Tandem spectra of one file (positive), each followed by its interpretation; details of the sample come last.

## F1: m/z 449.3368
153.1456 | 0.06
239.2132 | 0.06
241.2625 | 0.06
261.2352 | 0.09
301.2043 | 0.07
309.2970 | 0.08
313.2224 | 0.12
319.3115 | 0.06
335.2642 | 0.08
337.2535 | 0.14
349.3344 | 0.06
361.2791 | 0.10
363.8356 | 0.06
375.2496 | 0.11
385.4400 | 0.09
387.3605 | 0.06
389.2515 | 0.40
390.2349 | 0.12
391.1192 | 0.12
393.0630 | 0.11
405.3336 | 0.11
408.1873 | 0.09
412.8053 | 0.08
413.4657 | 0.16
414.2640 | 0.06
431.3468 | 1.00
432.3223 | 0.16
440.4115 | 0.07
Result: Ion formula probably C26H45N2O4+. This scan alone may not settle the call. Some main peaks are unassigned, so the spectrum may be mixed. tR 1855 s.

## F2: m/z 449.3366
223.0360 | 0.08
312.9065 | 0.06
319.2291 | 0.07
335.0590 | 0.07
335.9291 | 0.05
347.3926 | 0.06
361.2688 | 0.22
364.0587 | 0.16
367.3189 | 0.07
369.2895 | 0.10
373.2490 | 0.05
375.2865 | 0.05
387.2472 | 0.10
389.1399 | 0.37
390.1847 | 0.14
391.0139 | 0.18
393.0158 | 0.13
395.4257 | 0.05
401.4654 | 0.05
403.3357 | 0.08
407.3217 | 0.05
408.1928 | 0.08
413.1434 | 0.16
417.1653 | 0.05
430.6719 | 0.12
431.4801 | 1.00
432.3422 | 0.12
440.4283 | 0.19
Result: Ion formula probably C26H45N2O4+. This scan alone may not settle the call. Some main peaks are unassigned, so the spectrum may be mixed. tR 1875 s.

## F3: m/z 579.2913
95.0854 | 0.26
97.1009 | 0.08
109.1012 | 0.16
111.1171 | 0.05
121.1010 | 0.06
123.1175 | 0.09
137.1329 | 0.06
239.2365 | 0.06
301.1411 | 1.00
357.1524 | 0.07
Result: Ion formula probably C32H44NaO8+. Estimated probability 0.59. tR 1878 s.
Peak assignments: 95.0854 C7H11+; 97.1009 C7H13+; 109.1012 C8H13+; 111.1171 C8H15+; 121.1010 C9H13+; 123.1175 C9H15+; 137.1329 C10H17+; 239.2365 C16H31O+; 301.1411 C16H22NaO4+; 357.1524 C15H26NaO8+

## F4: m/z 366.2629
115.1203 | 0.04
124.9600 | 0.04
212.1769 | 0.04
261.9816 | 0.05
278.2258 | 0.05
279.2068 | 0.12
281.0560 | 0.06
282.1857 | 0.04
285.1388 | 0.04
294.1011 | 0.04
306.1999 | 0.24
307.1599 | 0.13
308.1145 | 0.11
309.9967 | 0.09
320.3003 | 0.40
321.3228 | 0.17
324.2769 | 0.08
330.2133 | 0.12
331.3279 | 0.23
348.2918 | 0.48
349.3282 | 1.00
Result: Ion formula probably C21H36NO4+. Some main peaks are unassigned, so the spectrum may be mixed. tR 1880 s.

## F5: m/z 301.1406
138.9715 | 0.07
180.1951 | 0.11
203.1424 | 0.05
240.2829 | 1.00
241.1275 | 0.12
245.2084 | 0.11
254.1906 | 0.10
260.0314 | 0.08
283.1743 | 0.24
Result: Ion formula probably C16H22NaO4+. Some main peaks are unassigned, so the spectrum may be mixed. tR 1883 s.

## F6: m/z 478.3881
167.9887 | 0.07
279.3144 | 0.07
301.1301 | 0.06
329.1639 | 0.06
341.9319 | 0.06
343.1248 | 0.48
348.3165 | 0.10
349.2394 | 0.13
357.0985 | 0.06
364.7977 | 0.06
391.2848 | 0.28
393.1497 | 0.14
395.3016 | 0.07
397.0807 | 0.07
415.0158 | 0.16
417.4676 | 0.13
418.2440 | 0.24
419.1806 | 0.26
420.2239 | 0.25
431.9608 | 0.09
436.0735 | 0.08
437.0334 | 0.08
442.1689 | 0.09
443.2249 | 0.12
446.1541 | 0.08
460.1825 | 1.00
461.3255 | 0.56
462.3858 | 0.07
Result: Ion formula probably C29H52NO4+. This scan alone may not settle the call. Some main peaks are unassigned, so the spectrum may be mixed. tR 1887 s.

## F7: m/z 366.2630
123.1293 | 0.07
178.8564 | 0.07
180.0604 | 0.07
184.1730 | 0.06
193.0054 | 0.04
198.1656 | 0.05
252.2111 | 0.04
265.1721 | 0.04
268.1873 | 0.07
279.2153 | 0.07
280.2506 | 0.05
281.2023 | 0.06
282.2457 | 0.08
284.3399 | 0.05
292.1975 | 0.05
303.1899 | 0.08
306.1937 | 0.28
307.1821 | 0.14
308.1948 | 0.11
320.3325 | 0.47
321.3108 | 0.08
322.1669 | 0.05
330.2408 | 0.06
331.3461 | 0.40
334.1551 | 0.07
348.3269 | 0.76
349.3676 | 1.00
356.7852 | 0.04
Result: Ion formula probably C21H36NO4+. This scan alone may not settle the call. Some main peaks are unassigned, so the spectrum may be mixed. tR 1901 s.

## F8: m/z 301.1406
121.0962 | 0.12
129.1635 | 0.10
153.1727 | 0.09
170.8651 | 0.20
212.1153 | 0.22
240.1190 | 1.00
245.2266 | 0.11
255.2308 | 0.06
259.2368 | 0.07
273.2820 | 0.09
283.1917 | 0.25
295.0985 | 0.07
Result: Ion formula probably C16H22NaO4+. This scan alone may not settle the call. Some main peaks are unassigned, so the spectrum may be mixed. tR 1904 s.

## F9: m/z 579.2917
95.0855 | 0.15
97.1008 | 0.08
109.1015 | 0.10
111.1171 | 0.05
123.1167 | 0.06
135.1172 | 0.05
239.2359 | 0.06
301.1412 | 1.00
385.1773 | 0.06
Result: Ion formula probably C32H44NaO8+. Estimated probability 0.59. tR 1910 s.
Peak assignments: 95.0855 C7H11+; 97.1008 C7H13+; 109.1015 C8H13+; 111.1171 C8H15+; 123.1167 C9H15+; 135.1172 C10H15+; 301.1412 C16H22NaO4+; 385.1773 C24H26NaO3+ (C8H18O5 lost)

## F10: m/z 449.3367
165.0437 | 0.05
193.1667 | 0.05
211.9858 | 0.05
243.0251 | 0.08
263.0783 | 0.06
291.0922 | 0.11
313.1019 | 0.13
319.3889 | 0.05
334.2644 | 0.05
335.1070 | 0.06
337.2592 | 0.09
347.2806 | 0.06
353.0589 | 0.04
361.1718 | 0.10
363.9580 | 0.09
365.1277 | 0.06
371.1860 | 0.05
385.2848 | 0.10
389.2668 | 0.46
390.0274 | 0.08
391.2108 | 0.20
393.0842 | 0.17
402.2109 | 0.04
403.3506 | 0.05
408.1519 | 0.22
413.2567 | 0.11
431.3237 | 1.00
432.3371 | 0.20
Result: Ion formula probably C26H45N2O4+. tR 1917 s.

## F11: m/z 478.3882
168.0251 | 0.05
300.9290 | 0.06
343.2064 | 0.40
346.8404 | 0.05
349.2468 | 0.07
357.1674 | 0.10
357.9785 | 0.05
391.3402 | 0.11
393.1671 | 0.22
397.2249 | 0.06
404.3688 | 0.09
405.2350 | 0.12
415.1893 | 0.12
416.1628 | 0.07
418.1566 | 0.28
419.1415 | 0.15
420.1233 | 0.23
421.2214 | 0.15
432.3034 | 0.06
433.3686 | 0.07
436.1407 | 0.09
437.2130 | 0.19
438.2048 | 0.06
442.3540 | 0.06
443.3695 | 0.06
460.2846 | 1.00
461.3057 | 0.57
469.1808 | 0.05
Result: Ion formula probably C29H52NO4+. Some main peaks are unassigned, so the spectrum may be mixed. tR 1918 s.

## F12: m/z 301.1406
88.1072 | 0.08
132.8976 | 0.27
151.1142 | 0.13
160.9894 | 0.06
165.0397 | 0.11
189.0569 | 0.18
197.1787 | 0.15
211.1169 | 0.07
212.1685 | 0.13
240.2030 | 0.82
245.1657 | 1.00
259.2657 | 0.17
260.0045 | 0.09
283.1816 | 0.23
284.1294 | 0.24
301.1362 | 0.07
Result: Ion formula probably C16H22NaO4+. This scan alone may not settle the call. Some main peaks are unassigned, so the spectrum may be mixed. tR 1935 s.

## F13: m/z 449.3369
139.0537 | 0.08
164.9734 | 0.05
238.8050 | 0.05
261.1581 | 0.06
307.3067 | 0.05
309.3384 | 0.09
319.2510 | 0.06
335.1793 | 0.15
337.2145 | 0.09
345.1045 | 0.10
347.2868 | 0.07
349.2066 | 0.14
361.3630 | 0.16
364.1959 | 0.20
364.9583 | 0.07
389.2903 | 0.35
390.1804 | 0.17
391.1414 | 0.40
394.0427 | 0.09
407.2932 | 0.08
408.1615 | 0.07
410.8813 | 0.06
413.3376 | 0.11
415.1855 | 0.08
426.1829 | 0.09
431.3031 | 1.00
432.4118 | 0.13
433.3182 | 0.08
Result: Ion formula probably C26H45N2O4+. tR 1938 s.

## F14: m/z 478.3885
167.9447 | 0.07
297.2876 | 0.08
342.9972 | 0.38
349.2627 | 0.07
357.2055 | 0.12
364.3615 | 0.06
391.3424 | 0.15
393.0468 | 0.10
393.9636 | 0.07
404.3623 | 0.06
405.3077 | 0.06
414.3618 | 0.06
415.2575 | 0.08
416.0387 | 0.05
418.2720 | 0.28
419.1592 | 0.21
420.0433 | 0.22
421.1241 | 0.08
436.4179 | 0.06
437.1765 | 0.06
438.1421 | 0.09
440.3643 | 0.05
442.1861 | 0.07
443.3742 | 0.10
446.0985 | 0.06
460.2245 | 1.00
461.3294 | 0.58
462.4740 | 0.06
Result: Ion formula probably C29H52NO4+. This scan alone may not settle the call. Some main peaks are unassigned, so the spectrum may be mixed. tR 1950 s.

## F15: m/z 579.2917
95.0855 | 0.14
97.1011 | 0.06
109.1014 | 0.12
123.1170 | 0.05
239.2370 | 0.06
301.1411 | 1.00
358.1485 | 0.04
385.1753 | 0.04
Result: Ion formula probably C32H44NaO8+. Estimated probability 0.59. tR 1952 s.
Peak assignments: 95.0855 C7H11+; 97.1011 C7H13+; 109.1014 C8H13+; 123.1170 C9H15+; 239.2370 C16H31O+; 301.1411 C16H22NaO4+

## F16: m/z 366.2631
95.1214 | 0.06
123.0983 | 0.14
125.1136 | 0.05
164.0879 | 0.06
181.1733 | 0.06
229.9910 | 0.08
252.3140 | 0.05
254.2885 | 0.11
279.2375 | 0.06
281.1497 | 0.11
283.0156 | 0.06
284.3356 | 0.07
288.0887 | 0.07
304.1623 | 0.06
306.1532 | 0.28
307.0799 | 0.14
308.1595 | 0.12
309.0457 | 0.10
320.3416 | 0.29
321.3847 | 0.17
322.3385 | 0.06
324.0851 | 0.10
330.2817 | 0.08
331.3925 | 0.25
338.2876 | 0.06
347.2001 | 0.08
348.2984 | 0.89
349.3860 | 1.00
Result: Ion formula probably C21H36NO4+. Some main peaks are unassigned, so the spectrum may be mixed. tR 1953 s.

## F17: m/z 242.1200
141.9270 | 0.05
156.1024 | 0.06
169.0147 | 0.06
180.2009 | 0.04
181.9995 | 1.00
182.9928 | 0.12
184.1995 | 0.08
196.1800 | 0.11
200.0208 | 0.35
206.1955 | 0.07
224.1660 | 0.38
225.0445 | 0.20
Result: Ion formula probably C12H20NO2S+. This scan alone may not settle the call. Some main peaks are unassigned, so the spectrum may be mixed. tR 1958 s.

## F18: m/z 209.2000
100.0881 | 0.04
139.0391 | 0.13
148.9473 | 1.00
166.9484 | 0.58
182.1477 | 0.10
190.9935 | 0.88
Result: Likely siloxane background ion. This scan alone may not settle the call. Estimated probability 0.93. tR 1969 s.

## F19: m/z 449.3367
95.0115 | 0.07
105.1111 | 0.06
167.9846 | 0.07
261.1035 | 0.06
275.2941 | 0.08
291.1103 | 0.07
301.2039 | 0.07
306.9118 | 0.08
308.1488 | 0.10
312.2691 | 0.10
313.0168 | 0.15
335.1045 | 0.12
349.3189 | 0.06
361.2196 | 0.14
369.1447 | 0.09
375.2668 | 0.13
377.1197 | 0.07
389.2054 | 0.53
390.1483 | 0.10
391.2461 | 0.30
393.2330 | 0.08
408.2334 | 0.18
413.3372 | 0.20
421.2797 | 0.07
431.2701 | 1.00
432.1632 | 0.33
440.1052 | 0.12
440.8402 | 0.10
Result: Ion formula probably C26H45N2O4+. This scan alone may not settle the call. Some main peaks are unassigned, so the spectrum may be mixed. tR 1971 s.

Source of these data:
Instrument: LTQ Velos ETD
Method: LC-MS/MS lipidomics, positive mode
Run type: pooled QC
Dataset: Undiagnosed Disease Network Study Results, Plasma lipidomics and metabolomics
